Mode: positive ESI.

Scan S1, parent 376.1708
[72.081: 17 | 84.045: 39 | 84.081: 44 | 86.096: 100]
Ion C15H26N3O8+, likely [M+H]+ of C15H25N3O8; structure open. A better scan would help confirm this. Estimated probability 0.81. Elutes at 10.8 min. CE 50.
Fragment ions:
86.096 = C5H12N+
84.081 = C5H10N+
84.045 = C4H6NO+
72.081 = C4H10N+

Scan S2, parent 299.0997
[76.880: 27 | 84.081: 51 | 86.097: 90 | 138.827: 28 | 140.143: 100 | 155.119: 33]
Ion C9H20N2O7P+, likely [M+H]+ of C9H19N2O7P; structure open. A better scan would help confirm this. Estimated probability 0.77. Elutes at 10.8 min. CE 50.
Chance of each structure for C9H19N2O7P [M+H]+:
CC(C)CC(NC(=O)C(N)COP(=O)(O)O)C(=O)O (in silico) 8%
CC(C)CC(N)C(=O)NC(COP(=O)(O)O)C(=O)O (in silico) 3%
other 89%
Fragment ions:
155.119 = C8H15N2O+
140.143 = C9H18N+
86.097 = C5H12N+
84.081 = C5H10N+

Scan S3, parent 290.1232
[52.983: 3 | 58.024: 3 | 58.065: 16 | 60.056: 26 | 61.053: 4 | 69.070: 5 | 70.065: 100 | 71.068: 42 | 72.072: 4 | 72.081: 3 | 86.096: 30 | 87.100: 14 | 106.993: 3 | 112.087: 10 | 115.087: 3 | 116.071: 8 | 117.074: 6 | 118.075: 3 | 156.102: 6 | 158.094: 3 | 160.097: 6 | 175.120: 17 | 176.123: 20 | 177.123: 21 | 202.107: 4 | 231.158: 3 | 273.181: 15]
Ion C12H20NO7+, likely [M+H]+ of C12H19NO7; structure open. Estimated probability 0.82. The spectrum may be mixed. Elutes at 10.8 min. CE 50.
Fragment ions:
202.107 = C9H16NO4+
160.097 = C7H14NO3+
156.102 = C8H14NO2+
116.071 = C5H10NO2+
86.096 = C5H12N+
70.065 = C4H8N+
69.070 = C5H9+
58.065 = C3H8N+

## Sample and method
Organism or sample type: Escherichia coli
Instrument: Thermo Orbitrap Exploris 240
Strain: clinical isolate
Time: 0 h
Dose: 4x MIC
Material: culture supernatant
Dataset: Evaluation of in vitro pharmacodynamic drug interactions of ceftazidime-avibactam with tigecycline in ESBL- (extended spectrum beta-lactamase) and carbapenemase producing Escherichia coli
